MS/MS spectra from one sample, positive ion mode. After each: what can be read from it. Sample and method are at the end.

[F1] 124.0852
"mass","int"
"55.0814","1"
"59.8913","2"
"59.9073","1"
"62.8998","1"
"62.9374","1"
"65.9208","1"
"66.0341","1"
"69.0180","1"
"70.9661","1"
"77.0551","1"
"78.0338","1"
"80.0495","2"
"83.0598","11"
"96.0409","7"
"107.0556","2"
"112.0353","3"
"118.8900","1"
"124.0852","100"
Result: By mass alone: 83.0598 C4H7N2+, 80.0495 C5H6N+, 78.0338 C5H4N+. Formula: undetermined. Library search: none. Retention 15.7 min.

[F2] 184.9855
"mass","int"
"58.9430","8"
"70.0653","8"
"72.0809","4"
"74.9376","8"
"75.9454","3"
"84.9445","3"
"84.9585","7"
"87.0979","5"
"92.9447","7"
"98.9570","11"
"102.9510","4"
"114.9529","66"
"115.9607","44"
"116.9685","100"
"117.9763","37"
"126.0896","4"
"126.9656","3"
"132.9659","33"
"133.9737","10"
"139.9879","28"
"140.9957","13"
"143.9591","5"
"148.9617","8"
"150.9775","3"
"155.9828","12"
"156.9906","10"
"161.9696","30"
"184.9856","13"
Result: Reads as inorganic or metal-containing ion. Retention 16.4 min.

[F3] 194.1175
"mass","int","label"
"58.0655","19","C3H8N+"
"59.0733","1",""
"107.0444","6",""
"135.0431","71","C8H7O2+ (C3H9N lost)"
"176.0707","2",""
"194.1176","100","precursor"
Result: [M]+ of C11H16NO2; best candidate, uncertain: (4-carboxyphenyl)methyl-trimethylazanium, C[N+](C)(C)Cc1ccc(C(=O)O)cc1. Retention 16.7 min.
Ranked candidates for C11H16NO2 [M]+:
- (4-carboxyphenyl)methyl-trimethylazanium, C[N+](C)(C)Cc1ccc(C(=O)O)cc1 (58%)
- (3-carboxyphenyl)methyl-trimethylazanium, C[N+](C)(C)Cc1cccc(C(=O)O)c1 (6%)
- not listed (36%)

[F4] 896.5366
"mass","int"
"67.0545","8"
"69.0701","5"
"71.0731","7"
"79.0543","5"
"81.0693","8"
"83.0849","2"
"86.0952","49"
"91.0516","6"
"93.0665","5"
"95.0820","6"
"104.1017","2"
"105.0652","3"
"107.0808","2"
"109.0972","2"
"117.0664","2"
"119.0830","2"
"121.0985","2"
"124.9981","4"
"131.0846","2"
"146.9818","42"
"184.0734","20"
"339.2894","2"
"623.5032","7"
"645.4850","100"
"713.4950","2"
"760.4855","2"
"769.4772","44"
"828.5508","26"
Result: By mass alone: 81.0693 C6H9+, 79.0543 C6H7+, 67.0545 C5H7+. Formula: undetermined. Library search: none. Retention 16.8 min.

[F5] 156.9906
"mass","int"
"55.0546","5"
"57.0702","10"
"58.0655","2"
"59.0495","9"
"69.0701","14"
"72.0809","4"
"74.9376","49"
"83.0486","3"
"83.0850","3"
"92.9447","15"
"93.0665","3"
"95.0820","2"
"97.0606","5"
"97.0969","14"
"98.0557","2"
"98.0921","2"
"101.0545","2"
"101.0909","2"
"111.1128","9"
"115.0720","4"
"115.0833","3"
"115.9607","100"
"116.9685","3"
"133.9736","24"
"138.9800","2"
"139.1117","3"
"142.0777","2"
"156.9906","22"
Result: Reads as inorganic or metal-containing ion. Retention 16.7 min.

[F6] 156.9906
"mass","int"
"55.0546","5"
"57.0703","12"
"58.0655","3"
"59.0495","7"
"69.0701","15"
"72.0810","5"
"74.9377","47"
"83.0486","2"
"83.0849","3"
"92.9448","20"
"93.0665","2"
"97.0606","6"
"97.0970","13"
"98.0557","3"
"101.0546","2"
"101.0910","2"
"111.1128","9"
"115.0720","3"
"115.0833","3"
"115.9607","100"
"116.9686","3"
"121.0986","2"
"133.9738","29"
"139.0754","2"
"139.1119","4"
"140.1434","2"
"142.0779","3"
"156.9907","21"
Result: Reads as inorganic or metal-containing ion. Retention 16.4 min.

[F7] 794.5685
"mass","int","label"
"60.0811","5","C3H10N+"
"71.0731","2",""
"86.0952","24","C5H12N+"
"98.9798","1",""
"104.1017","2",""
"124.9981","15",""
"184.0733","100","C5H15NO4P+"
"185.0767","2",""
Result: Ion formula probably C45H81NO8P+. Retention 16.8 min.

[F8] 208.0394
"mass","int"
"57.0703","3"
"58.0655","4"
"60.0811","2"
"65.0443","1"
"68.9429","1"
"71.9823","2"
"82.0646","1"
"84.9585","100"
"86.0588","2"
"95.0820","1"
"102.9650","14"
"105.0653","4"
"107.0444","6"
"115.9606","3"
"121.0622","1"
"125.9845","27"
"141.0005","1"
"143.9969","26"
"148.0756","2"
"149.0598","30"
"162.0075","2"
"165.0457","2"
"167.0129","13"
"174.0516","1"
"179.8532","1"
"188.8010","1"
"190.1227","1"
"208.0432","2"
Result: Reads as inorganic or metal-containing ion. Retention 15.9 min.

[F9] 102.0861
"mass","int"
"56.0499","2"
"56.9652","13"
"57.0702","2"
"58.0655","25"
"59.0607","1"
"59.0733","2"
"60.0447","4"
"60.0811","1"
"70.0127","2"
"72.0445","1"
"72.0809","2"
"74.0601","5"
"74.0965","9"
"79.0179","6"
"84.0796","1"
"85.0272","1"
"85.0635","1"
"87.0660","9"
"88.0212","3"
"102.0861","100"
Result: Formula: undetermined. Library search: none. Retention 16.6 min.

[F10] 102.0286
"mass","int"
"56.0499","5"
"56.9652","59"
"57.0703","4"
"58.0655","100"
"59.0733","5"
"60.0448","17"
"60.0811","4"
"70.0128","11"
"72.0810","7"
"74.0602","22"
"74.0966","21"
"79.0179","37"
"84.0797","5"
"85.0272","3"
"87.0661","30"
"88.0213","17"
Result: Formula: undetermined. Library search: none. Retention 16.0 min.

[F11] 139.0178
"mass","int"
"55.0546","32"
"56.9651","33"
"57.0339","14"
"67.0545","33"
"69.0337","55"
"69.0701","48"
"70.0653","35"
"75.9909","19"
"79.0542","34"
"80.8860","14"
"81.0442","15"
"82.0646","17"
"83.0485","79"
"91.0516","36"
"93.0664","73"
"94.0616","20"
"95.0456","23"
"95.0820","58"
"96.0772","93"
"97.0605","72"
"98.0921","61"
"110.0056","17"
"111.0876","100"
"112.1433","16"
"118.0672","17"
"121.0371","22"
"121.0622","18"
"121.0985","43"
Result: Formula: undetermined. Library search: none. Retention 16.7 min.

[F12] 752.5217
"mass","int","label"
"55.0546","15","C4H7+"
"57.0703","32","C4H9+"
"67.0545","39","C5H7+"
"69.0701","15","C5H9+"
"71.0857","22","C5H11+"
"79.0543","25","C6H7+"
"81.0693","40","C6H9+"
"83.0850","17","C6H11+"
"85.1000","11","C6H13+"
"86.0952","23","C5H12N+"
"91.0516","37",""
"93.0665","26",""
"95.0821","42",""
"97.0970","14",""
"105.0653","18",""
"107.0808","10",""
"109.0972","19",""
"117.0665","18",""
"119.0830","16",""
"121.0986","9",""
"131.0846","19","C10H11+"
"133.1003","9","C10H13+"
"145.1013","9","C11H13+"
"146.9818","31",""
"184.0734","18","C5H15NO4P+"
"327.2895","91",""
"569.4540","19","C37H61O4+"
"611.5032","100",""
Result: Ion formula probably C42H75NO8P+. Likely class: Glycerophospholipids. Retention 16.8 min.

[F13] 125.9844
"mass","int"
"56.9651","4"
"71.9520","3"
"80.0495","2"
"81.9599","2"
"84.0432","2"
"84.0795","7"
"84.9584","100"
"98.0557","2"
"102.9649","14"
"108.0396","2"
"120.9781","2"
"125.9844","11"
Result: Probably not a sample metabolite as such: calcium adduct ion, CaC3H4NO2+. Retention 16.4 min.

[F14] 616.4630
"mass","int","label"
"55.0547","1",""
"57.0703","24","C4H9+"
"59.0495","1",""
"69.0701","2",""
"71.0857","26","C5H11+"
"73.0650","8","C4H9O+"
"81.0693","1",""
"83.0850","4",""
"85.1000","26","C6H13+"
"86.0952","2",""
"87.0422","8",""
"89.0578","100",""
"99.1125","3",""
"107.0656","2",""
"117.0876","5",""
"130.0854","6",""
"131.0695","2",""
"133.0850","49","C6H13O3+"
"135.1006","1",""
"141.1639","4",""
"177.1122","15","C8H17O4+"
"184.0735","2",""
"185.1901","3",""
"221.1385","2",""
"226.2165","2",""
"229.2163","4",""
"273.2425","2",""
"433.2928","2",""
Result: Ion C30H66NO11+, likely [M+NH4]+ of C30H62O11; structure open. Likely class: Organooxygen compounds. Retention 16.6 min.
Ranked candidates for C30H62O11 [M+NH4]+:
- CCCCCCCCCCOCCOCCOCCOCCOCCOCCOCCOCCOCCOCCO (46%)
- not listed (54%)

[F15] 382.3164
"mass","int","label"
"57.0702","18","C4H9+"
"69.0701","8","C5H9+"
"71.0857","40","C5H11+"
"73.0649","4",""
"83.0849","3",""
"85.1000","22","C6H13+"
"86.0952","29",""
"87.0422","6",""
"87.0979","7",""
"89.0578","100",""
"90.9739","2",""
"103.1176","3",""
"127.1462","4",""
"130.0853","3",""
"133.0850","53","C6H13O3+"
"144.0808","3",""
"151.0966","5","C6H15O4+"
"162.0912","3",""
"177.1121","13","C8H17O4+"
"184.0735","4",""
"195.1226","2",""
"215.2005","4",""
"239.1489","17","C10H23O6+"
"259.2267","3",""
"314.8466","3",""
"341.1780","3",""
"365.2900","12",""
"365.3609","4",""
Result: Ion formula C19H44NO6+; adduct and structure open. Likely class: Organooxygen compounds. Retention 15.8 min.

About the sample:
Sample origin: Caenorhabditis elegans
Acquired on: Q Exactive HF
Preparation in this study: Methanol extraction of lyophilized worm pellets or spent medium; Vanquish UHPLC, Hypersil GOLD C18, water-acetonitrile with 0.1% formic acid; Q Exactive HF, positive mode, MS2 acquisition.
Method: positive ion mode
Material: spent medium (exo-metabolome)
Genotype: cest-33 mutant
Title: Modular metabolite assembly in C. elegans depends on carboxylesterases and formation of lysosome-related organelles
